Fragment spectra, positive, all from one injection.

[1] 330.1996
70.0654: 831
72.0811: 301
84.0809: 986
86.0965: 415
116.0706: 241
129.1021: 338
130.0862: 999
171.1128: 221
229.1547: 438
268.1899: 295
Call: Ion formula probably C15H28N3O5+. tR 1.4 min.
Fragment ions: 229.1547: C11H21N2O3+; 171.1128: C8H15N2O2+; 130.0862: C6H12NO2+; 129.1021: C6H13N2O+; 116.0706: C5H10NO2+; 86.0965: C5H12N+; 84.0809: C5H10N+; 72.0811: C4H10N+; 70.0654: C4H8N+

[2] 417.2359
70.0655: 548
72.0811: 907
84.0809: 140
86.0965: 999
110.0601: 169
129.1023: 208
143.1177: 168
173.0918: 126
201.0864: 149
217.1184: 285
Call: C18H33N4O7+; most likely C18H32N4O7 as [M+H]+. No structure assigned. tR 1.4 min.
Fragment ions: 217.1184: C9H17N2O4+; 201.0864: C8H13N2O4+; 173.0918: C7H13N2O3+; 143.1177: C7H15N2O+; 129.1023: C6H13N2O+; 110.0601: C6H8NO+; 86.0965: C5H12N+; 84.0809: C5H10N+; 72.0811: C4H10N+; 70.0655: C4H8N+

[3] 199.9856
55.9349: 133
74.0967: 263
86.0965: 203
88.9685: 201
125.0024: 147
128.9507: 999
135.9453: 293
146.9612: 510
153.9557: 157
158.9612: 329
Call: Reads as inorganic or metal-containing ion. tR 1.4 min.

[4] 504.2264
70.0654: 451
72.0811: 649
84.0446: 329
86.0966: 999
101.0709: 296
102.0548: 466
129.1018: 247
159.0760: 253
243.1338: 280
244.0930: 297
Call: C20H34N5O10+; most likely C20H33N5O10 as [M+H]+. No structure assigned. tR 1.4 min.
Fragment ions: 244.0930: C9H14N3O5+; 243.1338: C11H19N2O4+; 159.0760: C6H11N2O3+; 129.1018: C6H13N2O+; 102.0548: C4H8NO2+; 101.0709: C4H9N2O+; 86.0966: C5H12N+; 84.0446: C4H6NO+; 72.0811: C4H10N+; 70.0654: C4H8N+

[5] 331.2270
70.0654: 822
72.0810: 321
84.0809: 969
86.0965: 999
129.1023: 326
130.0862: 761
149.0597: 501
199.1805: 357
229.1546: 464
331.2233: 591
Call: Fragments with one fitting formula: 86.0965 C5H12N+, 84.0809 C5H10N+, 72.0810 C4H10N+, 70.0654 C4H8N+. Often a marker: 86.0965 (leucine or isoleucine immonium), 84.0809 (lysine or pipecolate immonium), 70.0654 (proline immonium); isomers are possible. tR 1.5 min.

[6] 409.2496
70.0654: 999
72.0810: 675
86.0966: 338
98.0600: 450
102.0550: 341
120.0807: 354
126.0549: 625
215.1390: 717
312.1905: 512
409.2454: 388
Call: Fragments with one fitting formula: 120.0807 C8H10N+, 102.0550 C4H8NO2+, 86.0966 C5H12N+, 72.0810 C4H10N+, 70.0654 C4H8N+. Often a marker: 120.0807 (phenylalanine immonium), 86.0966 (leucine or isoleucine immonium), 70.0654 (proline immonium); isomers are possible. tR 1.5 min.

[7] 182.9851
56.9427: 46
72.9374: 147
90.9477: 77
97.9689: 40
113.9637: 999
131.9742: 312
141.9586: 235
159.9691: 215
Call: Reads as inorganic or metal-containing ion. tR 1.5 min.

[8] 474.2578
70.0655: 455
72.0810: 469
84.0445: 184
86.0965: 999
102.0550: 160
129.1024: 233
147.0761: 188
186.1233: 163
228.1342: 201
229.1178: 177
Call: Ion formula probably C20H36N5O8+. A better scan would help confirm this. tR 1.5 min.
Fragment ions: 229.1178: C10H17N2O4+; 228.1342: C10H18N3O3+; 186.1233: C8H16N3O2+; 147.0761: C5H11N2O3+; 129.1024: C6H13N2O+; 102.0550: C4H8NO2+; 86.0965: C5H12N+; 84.0445: C4H6NO+; 72.0810: C4H10N+; 70.0655: C4H8N+

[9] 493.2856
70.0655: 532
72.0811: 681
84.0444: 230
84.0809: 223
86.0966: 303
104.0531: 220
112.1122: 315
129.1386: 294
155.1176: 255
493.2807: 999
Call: Fragments with one fitting formula: 129.1386 C7H17N2+, 112.1122 C7H14N+, 86.0966 C5H12N+, 84.0809 C5H10N+, 84.0444 C4H6NO+, 72.0811 C4H10N+, 70.0655 C4H8N+. Often a marker: 86.0966 (leucine or isoleucine immonium), 84.0809 (lysine or pipecolate immonium), 84.0444 (glutamate or glutamine fragment); isomers are possible. Candidate ion formulas, none certain: C21H41N4O9+ (score 0.08, explains 87%). tR 1.5 min.

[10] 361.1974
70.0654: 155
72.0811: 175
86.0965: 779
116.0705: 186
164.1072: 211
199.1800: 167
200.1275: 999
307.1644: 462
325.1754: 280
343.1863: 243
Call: C16H29N2O7+; most likely C16H28N2O7 as [M+H]+. No structure assigned. Class: Carboxylic acids and derivatives. tR 1.5 min.
Fragment ions: 343.1863: C16H27N2O6+ (H2O lost); 325.1754: C16H25N2O5+ (2 H2O lost); 307.1644: C16H23N2O4+ (3 H2O lost); 200.1275: C10H18NO3+; 199.1800: C11H23N2O+; 164.1072: C10H14NO+; 116.0705: C5H10NO2+; 86.0965: C5H12N+; 72.0811: C4H10N+; 70.0654: C4H8N+

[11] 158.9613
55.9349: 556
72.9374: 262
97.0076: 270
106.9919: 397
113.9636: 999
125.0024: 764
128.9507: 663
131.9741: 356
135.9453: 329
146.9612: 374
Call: Reads as inorganic or metal-containing ion. tR 1.5 min.

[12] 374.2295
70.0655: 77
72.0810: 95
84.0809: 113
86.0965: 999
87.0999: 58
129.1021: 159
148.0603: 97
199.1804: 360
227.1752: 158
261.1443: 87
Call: [M+H]+ of C17H31N3O6; a weak lead is Ile-Ile-Glu, CCC(C)C(N)C(=O)NC(C(=O)NC(CCC(=O)O)C(=O)O)C(C)CC or something close to it. tR 1.5 min.
Fragment ions: 261.1443: C11H21N2O5+; 227.1752: C12H23N2O2+; 199.1804: C11H23N2O+; 148.0603: C5H10NO4+; 129.1021: C6H13N2O+; 86.0965: C5H12N+; 84.0809: C5H10N+; 72.0810: C4H10N+; 70.0655: C4H8N+
Candidates for C17H31N3O6 [M+H]+, with the chance of each: Ile-Ile-Glu, CCC(C)C(N)C(=O)NC(C(=O)NC(CCC(=O)O)C(=O)O)C(C)CC 0.16; Leu-Leu-Glu, CC(C)CC(N)C(=O)NC(CC(C)C)C(=O)NC(CCC(=O)O)C(=O)O 0.10; Ile-Leu-Glu, CCC(C)C(N)C(=O)NC(CC(C)C)C(=O)NC(CCC(=O)O)C(=O)O 0.07; Leu-Ile-Glu, CCC(C)C(NC(=O)C(N)CC(C)C)C(=O)NC(CCC(=O)O)C(=O)O 0.05; not listed 0.62

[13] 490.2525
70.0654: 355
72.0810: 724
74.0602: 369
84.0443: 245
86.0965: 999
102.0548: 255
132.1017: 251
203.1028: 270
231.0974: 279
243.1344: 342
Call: Fragments with one fitting formula: 102.0548 C4H8NO2+, 86.0965 C5H12N+, 84.0443 C4H6NO+, 74.0602 C3H8NO+, 72.0810 C4H10N+, 70.0654 C4H8N+. Often a marker: 86.0965 (leucine or isoleucine immonium), 84.0443 (glutamate or glutamine fragment), 70.0654 (proline immonium); isomers are possible. tR 1.5 min.

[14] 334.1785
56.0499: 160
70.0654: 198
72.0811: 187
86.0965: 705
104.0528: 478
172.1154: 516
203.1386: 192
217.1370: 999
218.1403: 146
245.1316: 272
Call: [M+H]+ of C14H27N3O4S; a weak lead is Met-Leu-Ala, CSCCC(N)C(=O)NC(CC(C)C)C(=O)NC(C)C(=O)O or something close to it. tR 1.5 min.
Fragment ions: 245.1316: C11H21N2O2S+ (C3H7NO2 lost); 217.1370: C10H21N2OS+; 203.1386: C9H19N2O3+; 172.1154: C9H18NS+; 104.0528: C4H10NS+; 86.0965: C5H12N+; 72.0811: C4H10N+; 70.0654: C4H8N+; 56.0499: C3H6N+
Candidates for C14H27N3O4S [M+H]+, with the chance of each: Met-Leu-Ala, CSCCC(N)C(=O)NC(CC(C)C)C(=O)NC(C)C(=O)O 0.14; Met-Ile-Ala, CCC(C)C(NC(=O)C(N)CCSC)C(=O)NC(C)C(=O)O 0.09; not listed 0.77

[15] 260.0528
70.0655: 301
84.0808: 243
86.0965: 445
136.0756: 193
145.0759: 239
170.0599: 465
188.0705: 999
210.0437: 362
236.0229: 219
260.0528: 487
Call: Composition C11H11NNaO5+; not identified further. Another ion of the same compound would help confirm this. tR 1.5 min.

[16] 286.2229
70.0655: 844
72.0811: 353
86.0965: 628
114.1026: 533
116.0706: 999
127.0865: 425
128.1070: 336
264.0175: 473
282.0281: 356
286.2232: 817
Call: C13H28N5O2+; most likely C13H27N5O2 as [M+H]+. No structure assigned. tR 1.5 min.
Fragment ions: 286.2232: precursor; 128.1070: C7H14NO+; 127.0865: C6H11N2O+; 116.0706: C5H10NO2+; 114.1026: C5H12N3+; 86.0965: C5H12N+; 72.0811: C4H10N+; 70.0655: C4H8N+

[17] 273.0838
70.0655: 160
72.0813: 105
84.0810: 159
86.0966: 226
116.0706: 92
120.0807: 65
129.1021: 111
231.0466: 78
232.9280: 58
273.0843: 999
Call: Fragments with one fitting formula: 120.0807 C8H10N+, 116.0706 C5H10NO2+, 86.0966 C5H12N+, 84.0810 C5H10N+, 72.0813 C4H10N+, 70.0655 C4H8N+. Often a marker: 120.0807 (phenylalanine immonium), 86.0966 (leucine or isoleucine immonium), 84.0810 (lysine or pipecolate immonium); isomers are possible. tR 1.6 min.

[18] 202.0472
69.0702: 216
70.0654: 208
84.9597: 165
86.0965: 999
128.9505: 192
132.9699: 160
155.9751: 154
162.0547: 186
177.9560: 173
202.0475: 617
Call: Unassigned. tR 1.6 min.

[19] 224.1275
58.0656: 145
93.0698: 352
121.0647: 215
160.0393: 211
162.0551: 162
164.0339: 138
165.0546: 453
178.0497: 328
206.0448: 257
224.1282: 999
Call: Ion formula probably C12H18NO3+. tR 1.6 min.
Fragment ions: 224.1282: precursor; 165.0546: C9H9O3+ (C3H9N lost); 162.0551: C9H8NO2+ (C3H10O lost); 121.0647: C8H9O+; 93.0698: C7H9+; 58.0656: C3H8N+

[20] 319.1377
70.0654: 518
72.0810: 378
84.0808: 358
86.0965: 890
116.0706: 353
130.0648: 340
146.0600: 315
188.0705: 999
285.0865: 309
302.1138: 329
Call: C15H19N4O4+; most likely C15H18N4O4 as [M+H]+. No structure assigned. A better scan would help confirm this. tR 1.6 min.
Fragment ions: 302.1138: C15H16N3O4+ (NH3 lost); 188.0705: C11H10NO2+; 146.0600: C9H8NO+; 130.0648: C9H8N+; 116.0706: C5H10NO2+; 86.0965: C5H12N+; 84.0808: C5H10N+; 72.0810: C4H10N+; 70.0654: C4H8N+
Candidates for C15H18N4O4 [M+H]+, with the chance of each: NCC(=O)NC(Cc1c[nH]c2ccccc12)C(=O)NCC(=O)O 0.35; not listed 0.65

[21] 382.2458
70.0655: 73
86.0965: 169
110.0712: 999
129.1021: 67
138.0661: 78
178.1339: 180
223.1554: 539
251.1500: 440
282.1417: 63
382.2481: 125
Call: [M+H]+ of C18H31N5O4; a weak lead is CCC(C)C(NC(=O)C(Cc1cnc[nH]1)NC(=O)C(N)CC(C)C)C(=O)O or something close to it. Class: Polypeptides. tR 1.6 min.
Fragment ions: 382.2481: precursor; 251.1500: C12H19N4O2+; 223.1554: C11H19N4O+; 178.1339: C10H16N3+; 138.0661: C6H8N3O+; 129.1021: C6H13N2O+; 110.0712: C5H8N3+; 86.0965: C5H12N+; 70.0655: C4H8N+

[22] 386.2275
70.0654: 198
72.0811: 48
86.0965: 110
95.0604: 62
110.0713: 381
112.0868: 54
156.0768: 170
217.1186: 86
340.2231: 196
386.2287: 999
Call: Ion formula probably C18H32N3O6+. tR 1.6 min.
Fragment ions: 386.2287: precursor; 340.2231: C17H30N3O4+ (CH2O2 lost); 217.1186: C9H17N2O4+; 156.0768: C6H10N3O2+; 112.0868: C5H10N3+; 110.0713: C5H8N3+; 95.0604: C5H7N2+; 86.0965: C5H12N+; 72.0811: C4H10N+; 70.0654: C4H8N+

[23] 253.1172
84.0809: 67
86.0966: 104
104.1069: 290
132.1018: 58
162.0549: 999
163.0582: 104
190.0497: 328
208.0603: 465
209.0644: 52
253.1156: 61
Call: C12H17N2O4+; most likely C12H13NO4 as [M+NH4]+. No structure assigned. tR 1.6 min.
Fragment ions: 253.1156: precursor; 208.0603: C10H10NO4+ (C2H7N lost); 190.0497: C10H8NO3+ (C2H9NO lost); 162.0549: C9H8NO2+ (C3H9NO2 lost); 132.1018: C6H14NO2+; 86.0966: C5H12N+; 84.0809: C5H10N+

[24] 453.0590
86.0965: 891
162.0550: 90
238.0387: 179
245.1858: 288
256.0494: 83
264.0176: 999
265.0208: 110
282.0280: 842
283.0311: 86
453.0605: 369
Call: Fragments with one fitting formula: 86.0965 C5H12N+. Often a marker: 86.0965 (leucine or isoleucine immonium); isomers are possible. Candidate ion formulas, none certain: C18H17N2O10S+ (score 0.30, explains 86%). tR 1.6 min.

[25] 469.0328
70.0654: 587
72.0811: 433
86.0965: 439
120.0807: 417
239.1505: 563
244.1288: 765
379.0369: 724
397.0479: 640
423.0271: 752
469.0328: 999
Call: Mass differences fit CH2O2 to 423.0271. Fragments with one fitting formula: 120.0807 C8H10N+, 86.0965 C5H12N+, 72.0811 C4H10N+, 70.0654 C4H8N+. Often a marker: 120.0807 (phenylalanine immonium), 86.0965 (leucine or isoleucine immonium), 70.0654 (proline immonium); isomers are possible. Candidate ion formulas, none certain: C13H19N4O9P2S+ (score 0.09, explains 96%). tR 1.6 min.

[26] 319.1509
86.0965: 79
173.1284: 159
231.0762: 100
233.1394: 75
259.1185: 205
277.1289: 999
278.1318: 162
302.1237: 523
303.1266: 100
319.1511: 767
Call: Ion formula probably C14H19N6O3+. A better scan would help confirm this. tR 1.6 min.
Fragment ions: 319.1511: precursor; 302.1237: C14H16N5O3+ (NH3 lost); 277.1289: C13H17N4O3+ (CH2N2 lost); 259.1185: C13H15N4O2+ (CH4N2O lost); 233.1394: C12H17N4O+ (C2H2N2O2 lost); 231.0762: C12H11N2O3+ (C2H8N4 lost); 86.0965: C5H12N+

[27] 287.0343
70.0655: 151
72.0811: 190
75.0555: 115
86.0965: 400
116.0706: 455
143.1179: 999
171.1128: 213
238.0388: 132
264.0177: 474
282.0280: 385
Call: Fragments with one fitting formula: 86.0965 C5H12N+, 75.0555 C2H7N2O+, 72.0811 C4H10N+, 70.0655 C4H8N+. Often a marker: 86.0965 (leucine or isoleucine immonium), 70.0655 (proline immonium); isomers are possible. tR 1.6 min.

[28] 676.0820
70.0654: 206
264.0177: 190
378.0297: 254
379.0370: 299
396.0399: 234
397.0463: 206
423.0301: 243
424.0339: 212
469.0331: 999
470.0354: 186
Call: Fragments with one fitting formula: 70.0654 C4H8N+. Often a marker: 70.0654 (proline immonium); isomers are possible. tR 1.6 min.

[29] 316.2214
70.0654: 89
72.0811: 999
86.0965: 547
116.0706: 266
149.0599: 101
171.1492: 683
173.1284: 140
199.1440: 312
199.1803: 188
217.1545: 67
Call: [M+H]+ of C15H29N3O4; a weak lead is CC(C)C(N)C(=O)NC(C(=O)NC(C(=O)O)C(C)C)C(C)C or something close to it. tR 1.6 min.
Fragment ions: 217.1545: C10H21N2O3+ (C5H9NO lost); 199.1803: C11H23N2O+; 199.1440: C10H19N2O2+; 173.1284: C8H17N2O2+; 171.1492: C9H19N2O+; 149.0599: C9H9O2+; 116.0706: C5H10NO2+; 86.0965: C5H12N+; 72.0811: C4H10N+; 70.0654: C4H8N+
Candidates for C15H29N3O4 [M+H]+, with the chance of each: CC(C)C(N)C(=O)NC(C(=O)NC(C(=O)O)C(C)C)C(C)C 0.70; not listed 0.30

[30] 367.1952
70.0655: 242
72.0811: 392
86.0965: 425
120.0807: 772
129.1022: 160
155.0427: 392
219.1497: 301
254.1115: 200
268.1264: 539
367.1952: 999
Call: C15H28N4NaO5+; most likely C15H28N4O5 as [M+Na]+. No structure assigned. tR 1.7 min.
Fragment ions: 367.1952: precursor; 268.1264: C10H19N3NaO4+ (C5H9NO lost); 254.1115: C9H17N3NaO4+; 219.1497: C13H19N2O+; 155.0427: C4H8N2NaO3+; 129.1022: C6H13N2O+; 120.0807: C8H10N+; 86.0965: C5H12N+; 72.0811: C4H10N+; 70.0655: C4H8N+

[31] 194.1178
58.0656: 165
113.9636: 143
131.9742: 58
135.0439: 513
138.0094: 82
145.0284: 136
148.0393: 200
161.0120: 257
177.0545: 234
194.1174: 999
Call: C11H16NO2+; most likely C11H15NO2 as [M+H]+. No structure assigned. tR 1.7 min.

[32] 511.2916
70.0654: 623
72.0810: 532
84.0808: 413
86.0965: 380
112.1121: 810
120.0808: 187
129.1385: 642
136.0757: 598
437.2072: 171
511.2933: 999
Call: Ion formula probably C28H39N4O5+. tR 1.7 min.
Fragment ions: 511.2933: precursor; 437.2072: C25H29N2O5+ (C3H10N2 lost); 136.0757: C8H10NO+; 129.1385: C7H17N2+; 120.0808: C8H10N+; 112.1121: C7H14N+; 86.0965: C5H12N+; 84.0808: C5H10N+; 72.0810: C4H10N+; 70.0654: C4H8N+

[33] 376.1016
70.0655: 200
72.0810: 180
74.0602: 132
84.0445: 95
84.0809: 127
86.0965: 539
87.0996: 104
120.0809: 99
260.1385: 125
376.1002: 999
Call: Fragments with one fitting formula: 120.0809 C8H10N+, 86.0965 C5H12N+, 84.0809 C5H10N+, 84.0445 C4H6NO+, 74.0602 C3H8NO+, 72.0810 C4H10N+, 70.0655 C4H8N+. Often a marker: 120.0809 (phenylalanine immonium), 86.0965 (leucine or isoleucine immonium), 84.0809 (lysine or pipecolate immonium); isomers are possible. tR 1.7 min.

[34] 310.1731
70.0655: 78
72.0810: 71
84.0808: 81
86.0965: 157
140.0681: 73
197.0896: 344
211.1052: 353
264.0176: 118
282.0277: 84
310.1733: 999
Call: C13H25N3NaO4+; most likely C13H25N3O4 as [M+Na]+. No structure assigned. tR 1.7 min.
Fragment ions: 310.1733: precursor; 211.1052: C8H16N2NaO3+ (C5H9NO lost); 197.0896: C7H14N2NaO3+; 140.0681: C5H11NNaO2+; 86.0965: C5H12N+; 84.0808: C5H10N+; 72.0810: C4H10N+; 70.0655: C4H8N+
Candidates for C13H25N3O4 [M+Na]+, with the chance of each: Ile-Gly-Val, CCC(C)C(N)C(=O)NCC(=O)NC(C(=O)O)C(C)C 0.13; not listed 0.87

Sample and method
Organism: Mus musculus
Acquired on: Q Exactive
Method: C18 UHPLC, Q Exactive, positive mode
Material: feces
Strain: C57BL/6N
Data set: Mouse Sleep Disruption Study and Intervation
